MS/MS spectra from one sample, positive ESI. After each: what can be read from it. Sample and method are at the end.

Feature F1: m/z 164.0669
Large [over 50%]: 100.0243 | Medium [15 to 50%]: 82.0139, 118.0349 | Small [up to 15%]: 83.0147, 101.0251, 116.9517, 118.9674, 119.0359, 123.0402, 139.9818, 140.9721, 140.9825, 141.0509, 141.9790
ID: Reads as magnesium adduct ion (MgC6H10N3O+). Observed at 0.3 min.

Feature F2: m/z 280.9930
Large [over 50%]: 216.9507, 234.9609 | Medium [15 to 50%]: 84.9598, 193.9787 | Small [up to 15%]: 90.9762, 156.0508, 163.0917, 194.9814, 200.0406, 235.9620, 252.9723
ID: Likely inorganic or metal-containing ion. Observed at 0.3 min.

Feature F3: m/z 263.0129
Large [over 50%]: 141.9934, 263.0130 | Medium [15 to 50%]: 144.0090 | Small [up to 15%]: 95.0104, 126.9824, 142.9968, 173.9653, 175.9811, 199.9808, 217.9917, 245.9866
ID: Likely Cystine, NC(CSSCC(N)C(=O)O)C(=O)O (C6H12N2O4S2, [M+Na]+). Likely class: Carboxylic acids and derivatives. Observed at 0.3 min.
Chance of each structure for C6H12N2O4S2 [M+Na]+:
Cystine, NC(CSSCC(N)C(=O)O)C(=O)O, p=0.86
other, p=0.14
Assigned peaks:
263.0130: C6H12N2NaO4S2+ precursor
217.9917: C5H9NNaO3S2+
175.9811: C3H7NNaO2S2+
144.0090: C3H7NNaO2S+
141.9934: C3H5NNaO2S+
126.9824: C3H4NaO2S+
95.0104: C3H4NaO2+

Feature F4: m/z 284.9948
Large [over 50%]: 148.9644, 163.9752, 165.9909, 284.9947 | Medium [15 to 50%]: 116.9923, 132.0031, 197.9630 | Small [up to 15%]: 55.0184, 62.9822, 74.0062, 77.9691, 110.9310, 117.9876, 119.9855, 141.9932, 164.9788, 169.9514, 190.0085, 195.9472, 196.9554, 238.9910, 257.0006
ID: Likely inorganic or metal-containing ion. Observed at 0.3 min.

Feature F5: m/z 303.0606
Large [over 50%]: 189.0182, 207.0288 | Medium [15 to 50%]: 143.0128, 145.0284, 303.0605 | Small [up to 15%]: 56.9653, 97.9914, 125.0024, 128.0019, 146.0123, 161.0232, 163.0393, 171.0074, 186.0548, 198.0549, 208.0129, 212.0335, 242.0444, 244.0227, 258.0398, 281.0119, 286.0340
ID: Likely metal adduct ion. Observed at 0.3 min.

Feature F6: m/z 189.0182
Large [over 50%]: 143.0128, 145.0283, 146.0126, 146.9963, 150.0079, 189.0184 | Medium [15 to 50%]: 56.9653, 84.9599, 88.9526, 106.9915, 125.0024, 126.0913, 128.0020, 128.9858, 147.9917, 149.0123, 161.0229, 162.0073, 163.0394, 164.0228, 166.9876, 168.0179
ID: Reads as calcium adduct ion (CaC4H9N2O4+). Observed at 0.3 min.

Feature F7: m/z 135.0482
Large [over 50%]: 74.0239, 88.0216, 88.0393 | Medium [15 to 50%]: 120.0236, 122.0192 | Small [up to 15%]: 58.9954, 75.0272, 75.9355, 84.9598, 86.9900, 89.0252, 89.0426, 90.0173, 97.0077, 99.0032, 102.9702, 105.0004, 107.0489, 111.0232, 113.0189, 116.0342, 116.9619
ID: Composition C4H8NO4+; not identified further. The selected precursor is its M+1 isotope peak. Observed at 0.3 min.

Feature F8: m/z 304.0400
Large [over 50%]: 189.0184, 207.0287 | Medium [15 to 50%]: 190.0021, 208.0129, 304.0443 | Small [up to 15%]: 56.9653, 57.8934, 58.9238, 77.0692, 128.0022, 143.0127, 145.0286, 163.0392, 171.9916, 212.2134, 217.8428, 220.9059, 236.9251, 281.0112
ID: Reads as calcium adduct ion (CaC9H16N2O5S+). Observed at 0.4 min.

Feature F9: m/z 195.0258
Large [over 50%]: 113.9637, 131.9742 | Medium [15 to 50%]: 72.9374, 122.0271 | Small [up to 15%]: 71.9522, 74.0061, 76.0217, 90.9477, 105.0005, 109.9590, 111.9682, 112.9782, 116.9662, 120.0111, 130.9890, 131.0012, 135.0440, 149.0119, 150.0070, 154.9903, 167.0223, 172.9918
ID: Composition C5H11N2O2S2+; not identified further. This scan alone may not settle the call. Some main peaks are unassigned, so the spectrum may be mixed. Observed at 0.4 min.

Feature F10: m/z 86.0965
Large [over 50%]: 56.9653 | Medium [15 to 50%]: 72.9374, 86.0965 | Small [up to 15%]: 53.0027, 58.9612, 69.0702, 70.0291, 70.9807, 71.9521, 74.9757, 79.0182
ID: Composition C5H12N+; not identified further. This scan alone may not settle the call. Some main peaks are unassigned, so the spectrum may be mixed. Observed at 0.4 min.

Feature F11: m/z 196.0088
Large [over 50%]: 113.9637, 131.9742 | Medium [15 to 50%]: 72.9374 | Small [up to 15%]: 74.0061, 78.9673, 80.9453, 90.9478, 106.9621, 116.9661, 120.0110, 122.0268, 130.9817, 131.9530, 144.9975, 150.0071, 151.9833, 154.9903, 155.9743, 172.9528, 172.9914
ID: Likely inorganic or metal-containing ion. Observed at 0.4 min.

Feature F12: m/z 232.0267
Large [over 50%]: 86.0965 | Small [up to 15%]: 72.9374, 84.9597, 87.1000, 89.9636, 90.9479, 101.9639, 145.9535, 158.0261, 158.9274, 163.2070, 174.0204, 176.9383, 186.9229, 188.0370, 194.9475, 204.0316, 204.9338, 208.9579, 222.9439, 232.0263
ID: Likely inorganic or metal-containing ion. Observed at 0.5 min.

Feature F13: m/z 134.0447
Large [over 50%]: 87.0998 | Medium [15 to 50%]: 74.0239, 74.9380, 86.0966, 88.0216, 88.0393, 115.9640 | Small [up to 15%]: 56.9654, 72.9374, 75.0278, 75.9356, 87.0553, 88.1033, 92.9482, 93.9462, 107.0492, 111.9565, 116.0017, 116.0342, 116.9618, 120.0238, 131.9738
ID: Composition C4H8NO4+; not identified further. Some main peaks are unassigned, so the spectrum may be mixed. Observed at 0.6 min.

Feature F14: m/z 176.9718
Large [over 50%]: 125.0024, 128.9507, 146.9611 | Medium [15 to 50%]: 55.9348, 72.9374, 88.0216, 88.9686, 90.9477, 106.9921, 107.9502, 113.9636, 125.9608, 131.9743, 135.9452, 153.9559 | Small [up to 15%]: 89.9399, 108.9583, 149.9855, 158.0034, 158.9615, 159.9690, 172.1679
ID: Likely inorganic or metal-containing ion. Observed at 1.6 min.

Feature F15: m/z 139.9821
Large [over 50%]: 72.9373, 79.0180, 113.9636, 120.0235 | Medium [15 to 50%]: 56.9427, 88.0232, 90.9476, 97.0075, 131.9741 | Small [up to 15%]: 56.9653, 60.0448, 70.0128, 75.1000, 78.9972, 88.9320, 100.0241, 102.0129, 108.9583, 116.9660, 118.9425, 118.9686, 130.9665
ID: Likely inorganic or metal-containing ion. Observed at 3.1 min.

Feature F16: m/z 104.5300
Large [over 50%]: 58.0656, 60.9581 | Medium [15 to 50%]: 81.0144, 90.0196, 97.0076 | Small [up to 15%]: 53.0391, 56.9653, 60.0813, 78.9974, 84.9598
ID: Unknown. Observed at 3.8 min.

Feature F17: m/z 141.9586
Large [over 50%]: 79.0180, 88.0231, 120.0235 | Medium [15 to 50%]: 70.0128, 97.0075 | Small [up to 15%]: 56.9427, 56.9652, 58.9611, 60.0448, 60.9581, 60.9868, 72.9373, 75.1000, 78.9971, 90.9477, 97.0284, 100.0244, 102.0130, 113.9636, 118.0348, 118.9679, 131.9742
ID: Mass differences fit CO to 113.9636. Observed at 4.0 min.

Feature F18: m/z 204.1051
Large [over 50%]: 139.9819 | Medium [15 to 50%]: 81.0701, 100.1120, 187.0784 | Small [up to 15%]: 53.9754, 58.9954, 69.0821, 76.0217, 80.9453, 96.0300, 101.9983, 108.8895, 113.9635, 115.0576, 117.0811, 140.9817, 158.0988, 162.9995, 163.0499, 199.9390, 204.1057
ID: Likely formula C9H17NO2S ([M+H]+, ion C9H18NO2S+). Some main peaks are unassigned, so the spectrum may be mixed. Observed at 4.1 min.

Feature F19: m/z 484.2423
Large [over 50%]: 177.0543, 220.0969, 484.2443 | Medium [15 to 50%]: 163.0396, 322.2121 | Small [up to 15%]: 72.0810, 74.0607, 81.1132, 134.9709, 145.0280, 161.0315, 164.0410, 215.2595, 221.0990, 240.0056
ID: Likely Caffeoyl,feruloyl-spermidine, COc1cc(C=CC(=O)NCCCCNCCCNC(=O)C=Cc2ccc(O)c(O)c2)ccc1O or a close isomer (C26H33N3O6, [M+H]+). Observed at 4.1 min.
Chance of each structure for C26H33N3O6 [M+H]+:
Caffeoyl,feruloyl-spermidine, COc1cc(C=CC(=O)NCCCCNCCCNC(=O)C=Cc2ccc(O)c(O)c2)ccc1O, p=0.18
COc1cc(C=CC(=O)N(CCCCN)CCCNC(=O)C=Cc2ccc(O)c(O)c2)ccc1O (in silico), p=0.03
other, p=0.79
Assigned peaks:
484.2443: C26H34N3O6+ precursor
322.2121: C17H28N3O3+
220.0969: C12H14NO3+
177.0543: C10H9O3+
163.0396: C9H7O3+
145.0280: C9H5O2+
74.0607: C3H8NO+
72.0810: C4H10N+

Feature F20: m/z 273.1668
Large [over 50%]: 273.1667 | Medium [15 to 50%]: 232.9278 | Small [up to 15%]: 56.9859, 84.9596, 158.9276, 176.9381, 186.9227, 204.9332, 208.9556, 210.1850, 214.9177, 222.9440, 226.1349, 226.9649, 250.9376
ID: Likely inorganic or metal-containing ion. Observed at 4.2 min.

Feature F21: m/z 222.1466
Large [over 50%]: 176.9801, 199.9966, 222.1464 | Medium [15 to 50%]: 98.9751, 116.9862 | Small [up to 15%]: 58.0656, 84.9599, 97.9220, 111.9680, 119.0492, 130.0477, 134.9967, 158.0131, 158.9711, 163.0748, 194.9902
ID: Composition C11H21NNaO2+; not identified further. Another ion of the same compound would help confirm this. Some main peaks are unassigned, so the spectrum may be mixed. Observed at 5.0 min.

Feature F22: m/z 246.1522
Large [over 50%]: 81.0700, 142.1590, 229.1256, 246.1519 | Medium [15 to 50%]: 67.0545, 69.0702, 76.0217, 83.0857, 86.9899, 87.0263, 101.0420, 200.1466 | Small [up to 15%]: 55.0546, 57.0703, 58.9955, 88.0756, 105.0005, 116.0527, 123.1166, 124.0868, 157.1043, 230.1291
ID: Likely 2-octyl-1,3-thiazolidine-4-carboxylic acid, CCCCCCCCC1NC(C(=O)O)CS1 (C12H23NO2S, [M+H]+). Observed at 5.4 min.
Chance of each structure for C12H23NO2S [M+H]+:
2-octyl-1,3-thiazolidine-4-carboxylic acid, CCCCCCCCC1NC(C(=O)O)CS1, p=0.70
other, p=0.30
Assigned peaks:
246.1519: C12H24NO2S+ precursor
229.1256: C12H21O2S+
200.1466: C11H22NS+
157.1043: C9H17S+
142.1590: C9H20N+
123.1166: C9H15+
116.0527: C5H10NS+
105.0005: C3H5O2S+
101.0420: C5H9S+
88.0756: C4H10NO+
87.0263: C4H7S+
86.9899: C3H3OS+
83.0857: C6H11+
81.0700: C6H9+
76.0217: C2H6NS+
69.0702: C5H9+
67.0545: C5H7+
58.9955: C2H3S+
57.0703: C4H9+
55.0546: C4H7+

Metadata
Source given for the study: food fermentation metagenome
Instrument: Q Exactive
Preparation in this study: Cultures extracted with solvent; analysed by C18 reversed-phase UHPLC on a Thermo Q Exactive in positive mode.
Method: C18 RP-UHPLC positive, Q Exactive
Project: cheese cultures - Jan 2018
Tags: cheese, bacteria, fungi, untargeted
